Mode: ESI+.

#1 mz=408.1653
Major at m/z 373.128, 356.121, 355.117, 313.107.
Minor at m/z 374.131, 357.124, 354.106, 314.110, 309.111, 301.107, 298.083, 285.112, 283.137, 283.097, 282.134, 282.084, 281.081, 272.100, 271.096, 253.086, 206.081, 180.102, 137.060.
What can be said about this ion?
[M+NH4]+ of C20H22O8; best candidate, uncertain: COc1cc(CCC(=O)O)cc(-c2cc(CCC(=O)O)cc(OC)c2O)c1O. Observed at 198 s.
Fragment ions: 373.128: C20H21O7+ loss of H2O + NH3 | 355.117: C20H19O6+ loss of 2 H2O + NH3 | 313.107: C18H17O5+ loss of C2H9NO3 | 281.081: C17H13O4+ loss of C3H13NO4 | 271.096: C16H15O4+ loss of C4H11NO4
Structure candidates for C20H22O8 [M+NH4]+, most likely first: COc1cc(CCC(=O)O)cc(-c2cc(CCC(=O)O)cc(OC)c2O)c1O (0.64) | none of these (0.36)

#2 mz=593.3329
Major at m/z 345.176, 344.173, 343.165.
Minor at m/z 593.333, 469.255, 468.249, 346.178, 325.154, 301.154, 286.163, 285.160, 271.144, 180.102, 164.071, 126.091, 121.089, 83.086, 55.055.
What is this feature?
Ion C33H45N4O6+, likely [M+H]+ of C33H44N4O6; structure open. Observed at 202 s.
Fragment ions: 593.333: C33H45N4O6+ precursor | 468.249: C26H34N3O5+ loss of C7H11NO | 344.173: C19H24N2O4+• | 343.165: C19H23N2O4+ | 285.160: C17H21N2O2+
Structure candidates for C33H44N4O6 [M+H]+, most likely first: CCC1=C(C)C(Cc2[nH]c(C=C3N=C(CC4NC(=O)C(C)C4CC)C(C)=C3CCC(=O)O)c(CCC(=O)O)c2C)NC1=O (in silico) (0.16) | none of these (0.84)

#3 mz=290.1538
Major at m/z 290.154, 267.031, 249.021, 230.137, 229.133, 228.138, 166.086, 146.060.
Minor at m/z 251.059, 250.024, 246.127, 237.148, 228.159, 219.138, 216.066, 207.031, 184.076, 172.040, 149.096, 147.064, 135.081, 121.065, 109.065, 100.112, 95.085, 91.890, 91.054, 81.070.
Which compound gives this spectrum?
Fragments with one fitting formula: 149.096 C10H13O+, 109.065 C7H9O+, 100.112 C6H14N+, 95.085 C7H11+, 91.054 C7H7+, 81.070 C6H9+. Observed at 202 s.

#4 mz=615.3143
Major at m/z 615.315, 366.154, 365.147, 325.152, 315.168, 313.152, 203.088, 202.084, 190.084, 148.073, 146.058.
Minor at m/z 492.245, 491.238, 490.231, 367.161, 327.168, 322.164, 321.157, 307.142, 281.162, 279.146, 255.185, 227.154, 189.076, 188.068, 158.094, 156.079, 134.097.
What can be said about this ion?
[M+Na]+ of C33H44N4O6; best candidate, uncertain: Urobilinogen, CCC1=C(C)C(Cc2[nH]c(Cc3[nH]c(CC4NC(=O)C(C)=C4CC)c(C)c3CCC(=O)O)c(CCC(=O)O)c2C)NC1=O. Class: Tetrapyrroles and derivatives. Observed at 203 s.
Fragment ions: 615.315: C33H44N4NaO6+ precursor | 490.231: C26H33N3NaO5+ loss of C7H11NO | 367.161: C16H23N4O6+ | 365.147: C19H22N2NaO4+ | 327.168: C17H24N2NaO3+ | 325.152: C17H22N2NaO3+ | 322.164: C17H24NO5+ | 321.157: C18H22N2NaO2+ | 315.168: C16H24N2NaO3+ | 307.142: C17H20N2NaO2+ | 281.162: C16H22N2NaO+ | 255.185: C17H23N2+ | 227.154: C15H19N2+ | 202.084: C10H13NNaO2+ | 190.084: C9H13NNaO2+ | 188.068: C9H11NNaO2+ | 158.094: C9H13NNa+ | 156.079: C9H11NNa+ | 148.073: C7H11NNaO+ | 146.058: C7H9NNaO+ | 134.097: C9H12N+
Structure candidates for C33H44N4O6 [M+Na]+, most likely first: Urobilinogen, CCC1=C(C)C(Cc2[nH]c(Cc3[nH]c(CC4NC(=O)C(C)=C4CC)c(C)c3CCC(=O)O)c(CCC(=O)O)c2C)NC1=O (0.64) | CCC1=C(C)C(Cc2[nH]c(Cc3[nH]c(CC4NC(=O)C(CC)=C4C)c(C)c3CCC(=O)O)c(CCC(=O)O)c2C)NC1=O (0.04) | none of these (0.32)

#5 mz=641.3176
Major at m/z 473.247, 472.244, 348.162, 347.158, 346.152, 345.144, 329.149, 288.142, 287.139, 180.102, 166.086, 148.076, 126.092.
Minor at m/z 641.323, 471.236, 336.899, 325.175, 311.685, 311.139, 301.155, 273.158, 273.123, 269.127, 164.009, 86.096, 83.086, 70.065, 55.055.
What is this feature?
Ion formula probably C33H45N4O9+. This ion alone may not settle the call. Observed at 203 s.
Fragment ions: 641.323: C33H45N4O9+ precursor | 472.244: C25H34N3O6+ loss of C8H11NO3 | 471.236: C22H35N2O9+ loss of C11H10N2 | 347.158: C15H25NO8+• | 346.152: C18H22N2O5+• | 345.144: C18H21N2O5+ | 329.149: C18H21N2O4+ | 325.175: C16H25N2O5+ | 311.139: C18H19N2O3+ | 301.155: C17H21N2O3+ | 287.139: C16H19N2O3+ | 273.123: C15H17N2O3+ | 180.102: C10H14NO2+ | 166.086: C9H12NO2+ | 148.076: C9H10NO+ | 126.092: C7H12NO+ | 86.096: C5H12N+ | 83.086: C6H11+ | 70.065: C4H8N+ | 55.055: C4H7+

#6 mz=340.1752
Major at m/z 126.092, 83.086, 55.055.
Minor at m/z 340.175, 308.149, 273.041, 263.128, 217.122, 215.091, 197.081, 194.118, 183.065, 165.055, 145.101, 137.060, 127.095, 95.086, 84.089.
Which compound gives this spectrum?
Ion formula probably C17H26NO6+. Observed at 203 s.
Fragment ions: 340.175: C17H26NO6+ precursor | 197.081: C10H13O4+ loss of C7H13NO2 | 165.055: C9H9O3+ loss of C8H17NO3 | 137.060: C8H9O2+ | 126.092: C7H12NO+ | 83.086: C6H11+ | 55.055: C4H7+

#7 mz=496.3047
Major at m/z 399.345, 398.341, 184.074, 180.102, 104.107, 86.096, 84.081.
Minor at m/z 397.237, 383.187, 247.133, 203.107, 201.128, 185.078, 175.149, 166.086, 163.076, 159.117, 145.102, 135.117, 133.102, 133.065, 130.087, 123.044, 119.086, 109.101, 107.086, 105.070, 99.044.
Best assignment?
Likely the lipid PC 15:0 (C23H46NO8P, [M+H]+). A better scan would help confirm this. Observed at 204 s.
Fragment ions: 247.133: C15H19O3+ | 203.107: C13H15O2+ | 201.128: C14H17O+ | 184.074: C5H15NO4P+ | 180.102: C10H14NO2+ | 175.149: C13H19+ | 166.086: C9H12NO2+ | 163.076: C10H11O2+ | 159.117: C12H15+ | 145.102: C11H13+ | 135.117: C10H15+ | 133.102: C10H13+ | 133.065: C9H9O+ | 130.087: C6H12NO2+ | 123.044: C7H7O2+ | 119.086: C9H11+ | 109.101: C8H13+ | 107.086: C8H11+ | 105.070: C8H9+ | 104.107: C5H14NO+ | 99.044: C5H7O2+ | 86.096: C5H12N+ | 84.081: C5H10N+

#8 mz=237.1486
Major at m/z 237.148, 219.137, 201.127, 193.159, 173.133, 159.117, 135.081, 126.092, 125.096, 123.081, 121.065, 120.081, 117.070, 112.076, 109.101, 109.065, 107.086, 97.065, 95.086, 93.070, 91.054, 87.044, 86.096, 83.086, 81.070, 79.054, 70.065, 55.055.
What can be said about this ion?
Mass differences fit H2O to 219.137, 2 H2O to 201.127, CO2 to 193.159, CH2O2 + H2O to 173.133. Fragments with one fitting formula: 173.133 C13H17+, 159.117 C12H15+, 135.081 C9H11O+, 125.096 C8H13O+, 123.081 C8H11O+, 121.065 C8H9O+, 117.070 C9H9+, 109.101 C8H13+, 109.065 C7H9O+, 107.086 C8H11+, 97.065 C6H9O+, 95.086 C7H11+, 93.070 C7H9+, 91.054 C7H7+, 87.044 C4H7O2+, 86.096 C5H12N+, 83.086 C6H11+, 81.070 C6H9+, 79.054 C6H7+, 70.065 C4H8N+, 55.055 C4H7+. Commonly read as 91.054 (benzyl or tropylium), 86.096 (leucine or isoleucine immonium), 70.065 (proline immonium), though other structures fit. Observed at 205 s.

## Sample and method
Sample origin: Homo sapiens
MS platform: Q Exactive
Preparation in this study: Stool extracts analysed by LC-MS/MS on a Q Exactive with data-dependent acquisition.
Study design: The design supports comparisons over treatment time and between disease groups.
Time: week 2
Clinical group: Crohn's disease
Material: feces
Project: Untargeted Metabolomics Samples UCSD
MassIVE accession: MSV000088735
